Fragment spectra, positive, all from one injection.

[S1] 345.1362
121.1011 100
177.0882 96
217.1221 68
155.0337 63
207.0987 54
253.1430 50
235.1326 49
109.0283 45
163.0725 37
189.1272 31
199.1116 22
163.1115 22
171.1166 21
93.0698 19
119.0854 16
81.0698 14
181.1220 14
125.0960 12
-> Tentative composition C16H25O6S+. Another ion of the same compound would help confirm this. (p = 0.74). Eluted at 4.5 min.
Annotated peaks: 81.0698: C6H9+ | 93.0698: C7H9+ | 109.0283: C6H5O2+ | 119.0854: C9H11+ | 125.0960: C8H13O+ | 155.0337: C7H7O4+ (C9H18O2S lost) | 163.1115: C11H15O+ (C5H10O5S lost) | 171.1166: C13H15+ (C3H10O6S lost) | 181.1220: C11H17O2+ (C5H8O4S lost) | 189.1272: C13H17O+ (C3H8O5S lost) | 199.1116: C14H15O+ (C2H10O5S lost) | 217.1221: C14H17O2+ (C2H8O4S lost) | 235.1326: C14H19O3+ (C2H6O3S lost) | 253.1430: C14H21O4+ (C2H4O2S lost)

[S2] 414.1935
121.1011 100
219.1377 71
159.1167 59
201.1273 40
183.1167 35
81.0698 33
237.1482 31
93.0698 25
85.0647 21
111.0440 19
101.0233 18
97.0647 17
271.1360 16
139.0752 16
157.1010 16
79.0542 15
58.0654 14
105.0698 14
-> Tentative composition C20H32NO6S+. (p = 0.63). Eluted at 4.7 min.
Annotated peaks: 79.0542: C6H7+ | 81.0698: C6H9+ | 85.0647: C5H9O+ | 93.0698: C7H9+ | 97.0647: C6H9O+ | 101.0233: C4H5O3+ | 105.0698: C8H9+ | 111.0440: C6H7O2+ | 139.0752: C8H11O2+ | 157.1010: C12H13+ | 159.1167: C12H15+ | 183.1167: C14H15+ | 201.1273: C14H17O+ | 219.1377: C14H19O2+ (C6H13NO4S lost) | 237.1482: C14H21O3+ (C6H11NO3S lost) | 271.1360: C14H23O3S+ (C6H9NO3 lost)

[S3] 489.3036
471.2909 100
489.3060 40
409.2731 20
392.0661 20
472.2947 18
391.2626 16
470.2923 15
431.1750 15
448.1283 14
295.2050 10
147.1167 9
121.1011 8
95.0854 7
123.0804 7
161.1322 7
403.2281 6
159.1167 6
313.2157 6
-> Low-mass fragments fit 161.1322 C12H17+, 159.1167 C12H15+, 147.1167 C11H15+, 123.0804 C8H11O+, 95.0854 C7H11+. Formula: undetermined. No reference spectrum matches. Eluted at 4.5 min.

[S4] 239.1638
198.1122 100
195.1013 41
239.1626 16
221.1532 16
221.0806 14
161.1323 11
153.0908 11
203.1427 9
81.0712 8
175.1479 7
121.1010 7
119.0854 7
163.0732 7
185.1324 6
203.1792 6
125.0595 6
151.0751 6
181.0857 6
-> Tentative composition C14H23O3+. Much of the strong signal is not assigned to this ion. Eluted at 4.6 min.

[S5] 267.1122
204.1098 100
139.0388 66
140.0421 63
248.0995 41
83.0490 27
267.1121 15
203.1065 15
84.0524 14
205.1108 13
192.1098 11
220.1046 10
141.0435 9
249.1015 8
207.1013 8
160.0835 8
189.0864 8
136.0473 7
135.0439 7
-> Low-mass fragments fit 83.0490 C5H7O+. Formula: undetermined. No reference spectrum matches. Eluted at 4.3 min.

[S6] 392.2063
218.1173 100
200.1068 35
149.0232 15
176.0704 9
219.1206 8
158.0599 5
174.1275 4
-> Tentative composition C21H30NO6+. (p = 0.87). Eluted at 4.8 min.
Annotated peaks: 149.0232: C8H5O3+ | 158.0599: C10H8NO+ | 174.1275: C12H16N+ | 176.0704: C10H10NO2+ | 200.1068: C13H14NO+ (C8H16O5 lost) | 218.1173: C13H16NO2+ (C8H14O4 lost)

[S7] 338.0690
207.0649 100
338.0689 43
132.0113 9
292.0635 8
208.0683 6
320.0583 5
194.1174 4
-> Candidate ion formulas, none certain: C15H16NO6S+ (score 0.65, explains 81%). The first would be C15H15NO6S as [M+H]+. Under C15H16NO6S+: peaks explained: 320.0583 C15H14NO5S+, 292.0635 C14H14NO4S+, 207.0649 C11H11O4+, 132.0113 C4H6NO2S+. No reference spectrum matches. Eluted at 3.8 min.

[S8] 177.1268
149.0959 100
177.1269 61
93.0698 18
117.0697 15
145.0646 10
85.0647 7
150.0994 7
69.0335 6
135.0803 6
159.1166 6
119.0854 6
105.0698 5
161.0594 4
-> Likely formula C12H16O ([M+H]+, ion C12H17O+). (p = 0.90). Eluted at 4.3 min.
Annotated peaks: 69.0335: C4H5O+ (C8H12 lost) | 85.0647: C5H9O+ (C7H8 lost) | 93.0698: C7H9+ (C5H8O lost) | 105.0698: C8H9+ (C4H8O lost) | 117.0697: C9H9+ (C3H8O lost) | 119.0854: C9H11+ (C3H6O lost) | 135.0803: C9H11O+ (C3H6 lost) | 149.0959: C10H13O+ (C2H4 lost) | 159.1166: C12H15+ (H2O lost) | 177.1269: precursor

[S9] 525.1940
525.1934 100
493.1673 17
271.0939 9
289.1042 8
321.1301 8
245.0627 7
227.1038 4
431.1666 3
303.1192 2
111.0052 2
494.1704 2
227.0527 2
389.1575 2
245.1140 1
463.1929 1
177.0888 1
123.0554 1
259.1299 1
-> Tentative composition C23H34NaO12+. (p = 0.88). Eluted at 3.9 min.
Annotated peaks: 111.0052: C3H4NaO3+ | 177.0888: C9H14NaO2+ | 227.0527: C8H12NaO6+ | 227.1038: C13H16NaO2+ | 245.0627: C8H14NaO7+ | 245.1140: C13H18NaO3+ | 259.1299: C14H20NaO3+ | 271.0939: C14H16NaO4+ | 289.1042: C14H18NaO5+ | 303.1192: C15H20NaO5+ | 321.1301: C15H22NaO6+ | 389.1575: C19H26NaO7+ (C4H8O5 lost) | 431.1666: C21H28NaO8+ (C2H6O4 lost) | 463.1929: C22H32NaO9+ (CH2O3 lost) | 493.1673: C22H30NaO11+ (CH4O lost) | 525.1934: precursor

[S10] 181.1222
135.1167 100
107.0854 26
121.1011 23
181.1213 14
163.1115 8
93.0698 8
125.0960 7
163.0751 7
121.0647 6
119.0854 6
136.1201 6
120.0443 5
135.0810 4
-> Likely Dihydroactinidiolide, CC1(C)CCCC2(C)OC(=O)C=C12 (C11H16O2, [M+H]+). Class: Benzofurans. (p = 0.79). Eluted at 4.2 min.
Annotated peaks: 93.0698: C7H9+ (C4H8O2 lost) | 107.0854: C8H11+ (C3H6O2 lost) | 119.0854: C9H11+ (C2H6O2 lost) | 121.0647: C8H9O+ (C3H8O lost) | 125.0960: C8H13O+ (C3H4O lost) | 135.0810: C9H11O+ (C2H6O lost) | 135.1167: C10H15+ (CH2O2 lost) | 163.1115: C11H15O+ (H2O lost) | 181.1213: precursor
Candidates for C11H16O2 [M+H]+, with the chance of each: Dihydroactinidiolide, CC1(C)CCCC2(C)OC(=O)C=C12 (0.79) | none of these (0.21)

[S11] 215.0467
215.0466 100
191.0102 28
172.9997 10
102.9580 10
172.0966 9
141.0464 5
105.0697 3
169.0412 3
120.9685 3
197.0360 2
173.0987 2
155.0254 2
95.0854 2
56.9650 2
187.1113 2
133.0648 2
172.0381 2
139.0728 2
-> Composition C11H12KO2+; not identified further. Another ion of the same compound would help confirm this. Eluted at 4.1 min.

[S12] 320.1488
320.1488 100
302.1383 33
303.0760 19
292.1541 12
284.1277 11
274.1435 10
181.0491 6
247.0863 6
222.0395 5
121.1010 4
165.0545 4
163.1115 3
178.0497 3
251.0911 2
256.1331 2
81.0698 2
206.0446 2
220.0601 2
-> Likely formula C17H21NO5 ([M+H]+, ion C17H22NO5+). (p = 0.84). Eluted at 4.5 min.
Annotated peaks: 81.0698: C6H9+ | 163.1115: C11H15O+ (C6H7NO4 lost) | 165.0545: C9H9O3+ (C8H13NO2 lost) | 178.0497: C9H8NO3+ (C8H14O2 lost) | 181.0491: C9H9O4+ (C8H13NO lost) | 206.0446: C10H8NO4+ (C7H14O lost) | 220.0601: C11H10NO4+ (C6H12O lost) | 222.0395: C10H8NO5+ (C7H14 lost) | 251.0911: C13H15O5+ (C4H7N lost) | 256.1331: C16H18NO2+ (CH2O2 + H2O lost) | 274.1435: C16H20NO3+ (CH2O2 lost) | 284.1277: C17H18NO3+ (2 H2O lost) | 292.1541: C16H22NO4+ (CO lost) | 302.1383: C17H20NO4+ (H2O lost) | 320.1488: precursor
Candidates for C17H21NO5 [M+H]+, with the chance of each: Iqalisetin B, CC1NC(=O)C(=C(O)C2C(C)C=CC3CC(=O)C(O)CC32)C1=O (0.08) | Microansamycin B, CC1CC2OC2CCC2CC(=O)C=C3NC(=O)C(C)(C1=O)C32O (0.06) | none of these (0.86)

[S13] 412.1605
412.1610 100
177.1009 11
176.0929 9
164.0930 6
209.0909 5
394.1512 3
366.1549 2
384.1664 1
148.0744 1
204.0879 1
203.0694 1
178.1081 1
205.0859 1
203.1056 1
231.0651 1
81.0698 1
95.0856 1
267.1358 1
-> Tentative composition C20H22N5O5+. (p = 0.54). Eluted at 4.1 min.
Annotated peaks: 81.0698: C6H9+ | 95.0856: C7H11+ | 148.0744: C7H8N4+• | 164.0930: C7H10N5+ | 176.0929: C8H10N5+ | 177.1009: C8H11N5+• | 203.0694: C12H11O3+ | 203.1056: C13H15O2+ | 204.0879: C9H10N5O+ | 205.0859: C12H13O3+ | 209.0909: C10H13N2O3+ | 231.0651: C13H11O4+ (C7H11N5O lost) | 366.1549: C19H20N5O3+ (CH2O2 lost) | 384.1664: C19H22N5O4+ (CO lost) | 394.1512: C20H20N5O4+ (H2O lost) | 412.1610: precursor

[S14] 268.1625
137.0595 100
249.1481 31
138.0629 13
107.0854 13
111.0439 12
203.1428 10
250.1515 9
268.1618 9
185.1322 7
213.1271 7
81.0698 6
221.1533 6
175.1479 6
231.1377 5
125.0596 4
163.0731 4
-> Low-mass fragments fit 81.0698 C6H9+. Formula: undetermined. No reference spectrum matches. Eluted at 4.5 min.

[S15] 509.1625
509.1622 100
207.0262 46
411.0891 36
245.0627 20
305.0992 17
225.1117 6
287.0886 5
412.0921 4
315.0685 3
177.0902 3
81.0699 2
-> Tentative composition C22H30NaO12+. (p = 0.83). Eluted at 3.7 min.
Annotated peaks: 81.0699: C6H9+ | 177.0902: C11H13O2+ | 207.0262: C8H8NaO5+ | 225.1117: C12H17O4+ | 245.0627: C8H14NaO7+ | 287.0886: C14H16NaO5+ | 305.0992: C14H18NaO6+ | 315.0685: C11H16NaO9+ (C11H14O3 lost) | 411.0891: C16H20NaO11+ (C6H10O lost) | 509.1622: precursor

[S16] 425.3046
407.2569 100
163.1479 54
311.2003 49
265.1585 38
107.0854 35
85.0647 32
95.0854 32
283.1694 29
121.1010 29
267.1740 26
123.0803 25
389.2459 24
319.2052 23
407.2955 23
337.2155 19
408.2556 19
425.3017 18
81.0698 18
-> Tentative composition C28H41O3+. (p = 0.75). Eluted at 4.5 min.
Annotated peaks: 81.0698: C6H9+ | 85.0647: C5H9O+ | 95.0854: C7H11+ | 107.0854: C8H11+ | 123.0803: C8H11O+ | 163.1479: C12H19+ | 265.1585: C19H21O+ (C9H20O2 lost) | 267.1740: C19H23O+ (C9H18O2 lost) | 283.1694: C19H23O2+ (C9H18O lost) | 311.2003: C21H27O2+ (C7H14O lost) | 337.2155: C23H29O2+ (C5H12O lost) | 425.3017: precursor

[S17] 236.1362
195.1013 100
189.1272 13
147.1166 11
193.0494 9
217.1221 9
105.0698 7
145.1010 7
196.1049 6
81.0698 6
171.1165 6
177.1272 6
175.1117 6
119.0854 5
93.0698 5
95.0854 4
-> Low-mass fragments fit 81.0698 C6H9+. Formula: undetermined. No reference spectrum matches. Eluted at 4.7 min.

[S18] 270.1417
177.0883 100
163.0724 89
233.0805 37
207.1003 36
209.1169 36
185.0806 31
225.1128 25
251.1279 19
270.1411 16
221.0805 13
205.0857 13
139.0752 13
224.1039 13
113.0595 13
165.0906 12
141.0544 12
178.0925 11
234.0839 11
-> Tentative composition C14H21O5+. What was isolated is the M+1 isotope of that ion. Eluted at 3.8 min.

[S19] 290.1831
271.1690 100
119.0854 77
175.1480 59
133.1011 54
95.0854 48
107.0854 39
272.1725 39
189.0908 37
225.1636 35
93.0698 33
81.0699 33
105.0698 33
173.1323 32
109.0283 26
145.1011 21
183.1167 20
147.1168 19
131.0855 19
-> Low-mass fragments fit 147.1168 C11H15+, 133.1011 C10H13+, 119.0854 C9H11+, 109.0283 C6H5O2+, 107.0854 C8H11+, 105.0698 C8H9+, 95.0854 C7H11+, 93.0698 C7H9+, 81.0699 C6H9+. Formula: undetermined. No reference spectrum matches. Eluted at 4.2 min.

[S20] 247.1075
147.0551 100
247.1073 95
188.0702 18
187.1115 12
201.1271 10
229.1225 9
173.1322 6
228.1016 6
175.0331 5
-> Likely formula C13H14N2O3 ([M+H]+, ion C13H15N2O3+). (p = 0.84). Eluted at 3.9 min.
Annotated peaks: 147.0551: C8H7N2O+ (C5H8O2 lost) | 188.0702: C11H10NO2+ (C2H5NO lost) | 247.1073: precursor

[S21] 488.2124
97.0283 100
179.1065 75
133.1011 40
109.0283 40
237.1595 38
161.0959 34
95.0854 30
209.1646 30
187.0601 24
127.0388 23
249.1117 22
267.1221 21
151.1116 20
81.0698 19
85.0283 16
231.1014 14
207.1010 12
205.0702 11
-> Low-mass fragments fit 151.1116 C10H15O+, 133.1011 C10H13+, 127.0388 C6H7O3+, 109.0283 C6H5O2+, 97.0283 C5H5O2+, 95.0854 C7H11+, 85.0283 C4H5O2+, 81.0698 C6H9+. Formula: undetermined. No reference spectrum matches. Eluted at 3.9 min.

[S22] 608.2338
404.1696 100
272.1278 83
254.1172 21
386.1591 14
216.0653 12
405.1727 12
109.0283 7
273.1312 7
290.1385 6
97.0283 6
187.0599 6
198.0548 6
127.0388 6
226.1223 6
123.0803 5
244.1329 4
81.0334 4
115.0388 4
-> Low-mass fragments fit 127.0388 C6H7O3+, 109.0283 C6H5O2+, 97.0283 C5H5O2+. Candidate ion formulas, none certain: C29H38NO13+ (score 0.49, explains 91%). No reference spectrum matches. Eluted at 4.7 min.

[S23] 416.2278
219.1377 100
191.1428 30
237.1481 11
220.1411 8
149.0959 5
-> Tentative composition C20H34NO8+. Another ion of the same compound would help confirm this. (p = 0.68). Eluted at 4.1 min.
Annotated peaks: 149.0959: C10H13O+ | 191.1428: C13H19O+ | 219.1377: C14H19O2+ (C6H15NO6 lost) | 237.1481: C14H21O3+ (C6H13NO5 lost)

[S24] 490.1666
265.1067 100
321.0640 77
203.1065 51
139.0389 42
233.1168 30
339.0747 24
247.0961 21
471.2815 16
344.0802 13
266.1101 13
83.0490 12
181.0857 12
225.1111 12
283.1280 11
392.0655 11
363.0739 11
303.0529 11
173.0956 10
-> Low-mass fragments fit 139.0389 C7H7O3+, 83.0490 C5H7O+. Formula: undetermined. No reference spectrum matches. Eluted at 4.3 min.

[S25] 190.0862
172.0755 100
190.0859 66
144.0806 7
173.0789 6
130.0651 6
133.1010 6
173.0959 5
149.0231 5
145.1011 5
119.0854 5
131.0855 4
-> Composition C11H12NO2+; not identified further. A better scan would help confirm this. (p = 0.91). Eluted at 4.6 min.
Annotated peaks: 119.0854: C9H11+ (C2HNO2 lost) | 130.0651: C9H8N+ (C2H4O2 lost) | 131.0855: C10H11+ (CHNO2 lost) | 144.0806: C10H10N+ (CH2O2 lost) | 172.0755: C11H10NO+ (H2O lost) | 190.0859: precursor

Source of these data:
Sample origin: Alternaria
Mass spectrometer: Q Exactive
Study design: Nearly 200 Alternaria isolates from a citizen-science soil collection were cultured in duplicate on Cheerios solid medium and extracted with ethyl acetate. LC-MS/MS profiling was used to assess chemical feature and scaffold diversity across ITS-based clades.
Run details: method: C18 reverse phase, positive ESI, Q Exactive; material: fungal culture extract; extract: ethyl acetate; time: 3 weeks
Data set: Chemical and Genetic Fungal Diversity
Tags: LCMS, ALTERNARIA
